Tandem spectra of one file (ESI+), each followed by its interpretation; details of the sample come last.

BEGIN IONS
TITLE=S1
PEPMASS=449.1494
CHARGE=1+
57.070 30 C4H9+
83.049 36 C5H7O+
110.091 5
152.056 6
195.883 5
260.992 11 C5H11O8P2+ (C14H20 lost)
272.785 7
337.024 100 C11H15O8P2+ (C8H16 lost)
393.086 100 C15H23O8P2+ (C4H8 lost)
393.132 8
394.091 10
END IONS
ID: [M+H]+ of C19H30O8P2; best candidate, uncertain: CC(C)(C)c1ccc(OP2(=O)OCC3(COP(=O)(O)OC3)CO2)c(C(C)(C)C)c1. Eluted at 294 s.
Candidates for C19H30O8P2 [M+H]+, with the chance of each: CC(C)(C)c1ccc(OP2(=O)OCC3(COP(=O)(O)OC3)CO2)c(C(C)(C)C)c1, p=52%; other, p=48%

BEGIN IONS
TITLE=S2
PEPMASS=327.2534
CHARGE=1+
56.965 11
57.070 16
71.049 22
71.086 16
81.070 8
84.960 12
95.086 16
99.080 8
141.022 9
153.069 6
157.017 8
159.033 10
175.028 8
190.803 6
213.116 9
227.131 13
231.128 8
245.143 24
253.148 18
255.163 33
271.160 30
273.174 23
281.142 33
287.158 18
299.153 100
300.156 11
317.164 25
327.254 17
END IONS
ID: Best ion formula, uncertain: C19H35O4+. This spectrum alone may not be enough to confirm it. Much of the strong signal is not assigned to this ion. Eluted at 375 s.

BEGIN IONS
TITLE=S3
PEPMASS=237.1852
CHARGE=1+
55.055 26 C4H7+ (C11H18O2 lost)
57.034 7 C3H5O+ (C12H20O lost)
57.070 32 C4H9+ (C11H16O2 lost)
67.055 35 C5H7+ (C10H18O2 lost)
69.070 71 C5H9+ (C10H16O2 lost)
71.049 8 C4H7O+ (C11H18O lost)
71.086 9 C5H11+ (C10H14O2 lost)
79.055 18 C6H7+ (C9H18O2 lost)
81.070 47 C6H9+ (C9H16O2 lost)
83.086 54 C6H11+ (C9H14O2 lost)
85.101 7 C6H13+ (C9H12O2 lost)
93.070 27 C7H9+ (C8H16O2 lost)
95.086 76 C7H11+ (C8H14O2 lost)
97.065 9 C6H9O+ (C9H16O lost)
97.101 41 C7H13+ (C8H12O2 lost)
99.080 7 C6H11O+ (C9H14O lost)
107.049 8 C7H7O+ (C8H18O lost)
107.086 35 C8H11+ (C7H14O2 lost)
109.101 53 C8H13+ (C7H12O2 lost)
111.081 9 C7H11O+ (C8H14O lost)
111.116 7 C8H15+ (C7H10O2 lost)
121.101 59 C9H13+ (C6H12O2 lost)
123.042 11
123.117 27 C9H15+ (C6H10O2 lost)
135.117 55 C10H15+ (C5H10O2 lost)
137.133 15 C10H17+ (C5H8O2 lost)
139.112 8 C9H15O+ (C6H10O lost)
149.132 32 C11H17+ (C4H8O2 lost)
163.148 16 C12H19+ (C3H6O2 lost)
177.163 12 C13H21+ (C2H4O2 lost)
191.179 80 C14H23+ (CH2O2 lost)
201.164 10 C15H21+ (2 H2O lost)
219.138 100
219.174 16 C15H23O+ (H2O lost)
219.211 43
237.185 30 C15H25O2+ (precursor)
END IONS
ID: The ion is C15H25O2+. Eluted at 397 s.
Candidates for C15H24O2 [M+H]+, with the chance of each: farnesoic acid, CC(C)=CCCC(C)=CCCC(C)=CC(=O)O, p=16%; other, p=84%

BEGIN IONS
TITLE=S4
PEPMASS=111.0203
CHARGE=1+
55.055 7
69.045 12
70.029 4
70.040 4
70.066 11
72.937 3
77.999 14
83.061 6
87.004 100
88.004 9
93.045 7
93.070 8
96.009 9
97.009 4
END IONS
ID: Formula: undetermined. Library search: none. Eluted at 548 s.

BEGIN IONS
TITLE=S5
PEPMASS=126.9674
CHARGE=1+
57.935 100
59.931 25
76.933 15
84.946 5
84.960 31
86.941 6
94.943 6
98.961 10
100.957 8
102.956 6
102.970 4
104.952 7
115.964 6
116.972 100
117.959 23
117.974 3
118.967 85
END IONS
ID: Likely inorganic or metal-containing ion. Eluted at 716 s.

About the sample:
Species: Pseudomonas psychrophila
MS platform: Q Exactive
Preparation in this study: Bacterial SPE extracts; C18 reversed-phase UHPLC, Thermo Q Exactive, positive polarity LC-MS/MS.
Method: C18 RP, positive, Q Exactive
Data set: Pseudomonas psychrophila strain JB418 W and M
Keywords: bacteria, cheese culture
